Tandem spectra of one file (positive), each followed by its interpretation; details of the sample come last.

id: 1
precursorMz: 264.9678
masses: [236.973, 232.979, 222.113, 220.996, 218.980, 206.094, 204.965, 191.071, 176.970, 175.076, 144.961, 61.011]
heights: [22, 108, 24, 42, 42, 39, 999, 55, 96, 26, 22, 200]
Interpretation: Likely inorganic or metal-containing ion. It comes off at 568 s.

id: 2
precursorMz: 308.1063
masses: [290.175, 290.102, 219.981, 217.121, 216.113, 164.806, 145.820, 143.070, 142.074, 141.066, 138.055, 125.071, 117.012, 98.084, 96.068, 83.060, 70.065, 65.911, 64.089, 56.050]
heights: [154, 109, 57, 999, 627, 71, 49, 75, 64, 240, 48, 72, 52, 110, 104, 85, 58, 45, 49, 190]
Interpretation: Candidate ion formulas, none certain: C14H18N3O3S+, score 0.79. If right, neutral C14H17N3O3S, [M+H]+. Assuming C14H18N3O3S+: main product ions: 216.113 C12H14N3O+, 141.066 C6H9N2O2+, 138.055 C7H8NO2+, 125.071 C6H9N2O+, 117.012 C3H5N2OS+, 83.060 C4H7N2+, 70.065 C4H8N+, 56.050 C3H6N+. It comes off at 569 s.

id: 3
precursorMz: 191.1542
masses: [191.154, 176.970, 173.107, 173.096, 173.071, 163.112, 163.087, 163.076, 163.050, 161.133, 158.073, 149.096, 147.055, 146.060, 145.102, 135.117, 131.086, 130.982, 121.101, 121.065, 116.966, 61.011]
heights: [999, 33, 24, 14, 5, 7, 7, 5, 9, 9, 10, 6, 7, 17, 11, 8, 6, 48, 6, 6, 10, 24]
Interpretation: Small ions: 161.133 C12H17+, 145.102 C11H13+, 135.117 C10H15+, 131.086 C10H11+, 121.101 C9H13+. It comes off at 573 s.

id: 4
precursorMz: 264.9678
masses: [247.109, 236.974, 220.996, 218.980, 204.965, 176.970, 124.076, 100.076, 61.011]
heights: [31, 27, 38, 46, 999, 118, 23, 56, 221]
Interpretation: Likely inorganic or metal-containing ion. It comes off at 589 s.

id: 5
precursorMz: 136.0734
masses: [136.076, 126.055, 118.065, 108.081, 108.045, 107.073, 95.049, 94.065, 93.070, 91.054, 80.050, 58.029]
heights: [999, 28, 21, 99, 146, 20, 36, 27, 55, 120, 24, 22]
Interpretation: Small ions: 94.065 C6H8N+, 80.050 C5H6N+, 58.029 C2H4NO+. It comes off at 596 s.

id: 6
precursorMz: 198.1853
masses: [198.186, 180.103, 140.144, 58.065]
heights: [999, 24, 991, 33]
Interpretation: Likely formula C12H23NO ([M+H]+, ion C12H24NO+). It comes off at 607 s.
Peak formulas, by exact mass: m/z 198.186 C12H24NO+ precursor; m/z 140.144 C9H18N+

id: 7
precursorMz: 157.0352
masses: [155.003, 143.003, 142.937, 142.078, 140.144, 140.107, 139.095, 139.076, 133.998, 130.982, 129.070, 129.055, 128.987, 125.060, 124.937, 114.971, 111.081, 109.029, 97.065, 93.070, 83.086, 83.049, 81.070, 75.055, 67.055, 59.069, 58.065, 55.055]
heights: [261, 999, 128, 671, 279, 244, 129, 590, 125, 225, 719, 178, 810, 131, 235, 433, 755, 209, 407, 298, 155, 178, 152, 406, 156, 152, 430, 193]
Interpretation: Tentative composition C4H13O2S2+. This ion alone may not settle the call. It comes off at 609 s.

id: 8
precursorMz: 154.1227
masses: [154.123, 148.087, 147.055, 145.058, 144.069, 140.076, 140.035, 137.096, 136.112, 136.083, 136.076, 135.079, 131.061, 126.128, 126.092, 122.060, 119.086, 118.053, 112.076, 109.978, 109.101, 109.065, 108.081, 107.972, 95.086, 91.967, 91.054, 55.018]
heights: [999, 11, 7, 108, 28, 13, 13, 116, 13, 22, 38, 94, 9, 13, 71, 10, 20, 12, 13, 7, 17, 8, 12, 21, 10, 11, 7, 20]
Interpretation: The ion is C9H16NO+. It comes off at 621 s.

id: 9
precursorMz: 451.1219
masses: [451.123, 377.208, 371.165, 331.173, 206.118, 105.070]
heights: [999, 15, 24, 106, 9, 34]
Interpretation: Precursor loses SO3 to 371.165. Small ions: 105.070 C8H9+. It comes off at 627 s.

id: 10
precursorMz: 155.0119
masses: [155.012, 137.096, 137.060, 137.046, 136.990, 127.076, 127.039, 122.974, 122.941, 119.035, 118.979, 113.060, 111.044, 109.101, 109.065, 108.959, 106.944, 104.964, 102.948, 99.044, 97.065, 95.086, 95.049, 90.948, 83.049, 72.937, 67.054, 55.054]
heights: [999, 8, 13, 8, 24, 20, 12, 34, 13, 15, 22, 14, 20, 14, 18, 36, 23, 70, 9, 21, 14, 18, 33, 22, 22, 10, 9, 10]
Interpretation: Likely iron adduct ion: FeCH11N2O3+. It comes off at 628 s.

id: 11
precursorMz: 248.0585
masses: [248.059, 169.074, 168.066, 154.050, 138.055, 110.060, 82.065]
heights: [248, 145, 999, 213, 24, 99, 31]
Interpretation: Likely formula C9H13NO5S ([M+H]+, ion C9H14NO5S+). It comes off at 631 s.
Peak formulas, by exact mass: m/z 248.059 C9H14NO5S+ precursor; m/z 169.074 C8H11NO3+•; m/z 168.066 C8H10NO3+; m/z 154.050 C7H8NO3+; m/z 110.060 C6H8NO+

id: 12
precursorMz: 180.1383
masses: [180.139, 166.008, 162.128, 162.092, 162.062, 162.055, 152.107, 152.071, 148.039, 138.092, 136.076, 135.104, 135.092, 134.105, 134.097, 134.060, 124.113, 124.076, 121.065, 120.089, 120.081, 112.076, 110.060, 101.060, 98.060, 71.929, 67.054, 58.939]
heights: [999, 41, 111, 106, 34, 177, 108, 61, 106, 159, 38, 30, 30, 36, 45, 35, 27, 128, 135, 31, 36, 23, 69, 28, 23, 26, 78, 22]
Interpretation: Tentative composition C11H18NO+. It comes off at 653 s.
Peak formulas, by exact mass: m/z 180.139 C11H18NO+ precursor; m/z 162.128 C11H16N+; m/z 152.107 C9H14NO+; m/z 138.092 C8H12NO+; m/z 136.076 C8H10NO+; m/z 135.104 C9H13N+•; m/z 134.097 C9H12N+; m/z 124.113 C8H14N+; m/z 124.076 C7H10NO+; m/z 121.065 C8H9O+; m/z 120.081 C8H10N+; m/z 112.076 C6H10NO+; m/z 110.060 C6H8NO+; m/z 98.060 C5H8NO+; m/z 67.054 C5H7+

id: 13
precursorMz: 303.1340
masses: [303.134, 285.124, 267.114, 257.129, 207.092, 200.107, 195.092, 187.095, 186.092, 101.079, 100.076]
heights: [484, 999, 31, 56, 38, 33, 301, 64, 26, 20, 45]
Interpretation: [M+H]+ of C16H18N2O4; best candidate, uncertain: Aspergillspin B, OCC(O)C(O)CC(O)c1nccc2c1[nH]c1ccccc12. It comes off at 658 s.
Possible structures for C16H18N2O4 [M+H]+ (probability): Aspergillspin B, OCC(O)C(O)CC(O)c1nccc2c1[nH]c1ccccc12, p=0.52; other, p=0.48
Peak formulas, by exact mass: m/z 303.134 C16H19N2O4+ precursor; m/z 285.124 C16H17N2O3+; m/z 257.129 C15H17N2O2+; m/z 195.092 C13H11N2+; m/z 100.076 C5H10NO+

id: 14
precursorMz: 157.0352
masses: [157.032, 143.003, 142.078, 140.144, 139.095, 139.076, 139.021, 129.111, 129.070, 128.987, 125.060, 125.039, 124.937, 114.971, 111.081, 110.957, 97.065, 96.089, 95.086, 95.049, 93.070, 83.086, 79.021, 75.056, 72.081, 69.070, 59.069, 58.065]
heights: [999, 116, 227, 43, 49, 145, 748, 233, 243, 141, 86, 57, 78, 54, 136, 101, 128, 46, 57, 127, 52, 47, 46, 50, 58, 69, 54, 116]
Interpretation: No annotation. It comes off at 661 s.

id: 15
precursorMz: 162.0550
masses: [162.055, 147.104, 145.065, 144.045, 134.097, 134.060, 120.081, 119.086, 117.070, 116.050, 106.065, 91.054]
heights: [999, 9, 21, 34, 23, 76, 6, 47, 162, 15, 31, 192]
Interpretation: Likely formula C9H7NO2 ([M+H]+, ion C9H8NO2+). It comes off at 662 s.
Peak formulas, by exact mass: m/z 162.055 C9H8NO2+ precursor; m/z 144.045 C9H6NO+; m/z 134.060 C8H8NO+; m/z 116.050 C8H6N+; m/z 106.065 C7H8N+; m/z 91.054 C7H7+

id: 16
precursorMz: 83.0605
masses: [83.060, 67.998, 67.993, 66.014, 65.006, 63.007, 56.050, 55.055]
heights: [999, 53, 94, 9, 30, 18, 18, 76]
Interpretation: Likely formula C4H6N2 ([M+H]+, ion C4H7N2+). It comes off at 667 s.

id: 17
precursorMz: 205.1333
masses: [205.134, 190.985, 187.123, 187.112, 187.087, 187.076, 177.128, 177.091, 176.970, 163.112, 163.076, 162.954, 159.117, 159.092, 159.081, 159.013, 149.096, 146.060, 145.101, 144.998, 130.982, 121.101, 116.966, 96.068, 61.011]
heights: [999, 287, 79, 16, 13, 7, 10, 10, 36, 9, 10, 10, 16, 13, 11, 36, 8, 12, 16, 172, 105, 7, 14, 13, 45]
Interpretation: Tentative composition C12H17N2O+. This spectrum alone may not be enough to confirm it. It comes off at 668 s.

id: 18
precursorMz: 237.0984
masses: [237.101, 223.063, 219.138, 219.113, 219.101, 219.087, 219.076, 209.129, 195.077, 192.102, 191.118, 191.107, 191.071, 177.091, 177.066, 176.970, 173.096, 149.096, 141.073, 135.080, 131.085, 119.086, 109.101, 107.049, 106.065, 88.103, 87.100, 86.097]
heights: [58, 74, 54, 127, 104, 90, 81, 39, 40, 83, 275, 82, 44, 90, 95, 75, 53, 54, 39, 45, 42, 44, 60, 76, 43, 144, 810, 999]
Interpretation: Small ions: 107.049 C7H7O+, 86.097 C5H12N+. Possible markers: 86.097 (leucine or isoleucine immonium). It comes off at 677 s.

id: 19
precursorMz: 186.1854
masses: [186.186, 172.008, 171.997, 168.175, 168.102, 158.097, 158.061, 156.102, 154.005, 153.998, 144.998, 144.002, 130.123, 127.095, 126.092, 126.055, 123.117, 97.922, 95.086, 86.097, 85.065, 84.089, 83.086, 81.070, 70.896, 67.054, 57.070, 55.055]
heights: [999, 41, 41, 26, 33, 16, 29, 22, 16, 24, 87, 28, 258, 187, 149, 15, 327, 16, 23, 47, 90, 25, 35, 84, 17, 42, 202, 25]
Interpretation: Likely formula C11H23NO ([M+H]+, ion C11H24NO+). It comes off at 682 s.
Peak formulas, by exact mass: m/z 186.186 C11H24NO+ precursor; m/z 168.175 C11H22N+; m/z 130.123 C7H16NO+; m/z 123.117 C9H15+; m/z 95.086 C7H11+; m/z 86.097 C5H12N+; m/z 85.065 C5H9O+; m/z 83.086 C6H11+; m/z 81.070 C6H9+; m/z 67.054 C5H7+; m/z 57.070 C4H9+; m/z 55.055 C4H7+

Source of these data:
MS platform: Q Exactive HF
Run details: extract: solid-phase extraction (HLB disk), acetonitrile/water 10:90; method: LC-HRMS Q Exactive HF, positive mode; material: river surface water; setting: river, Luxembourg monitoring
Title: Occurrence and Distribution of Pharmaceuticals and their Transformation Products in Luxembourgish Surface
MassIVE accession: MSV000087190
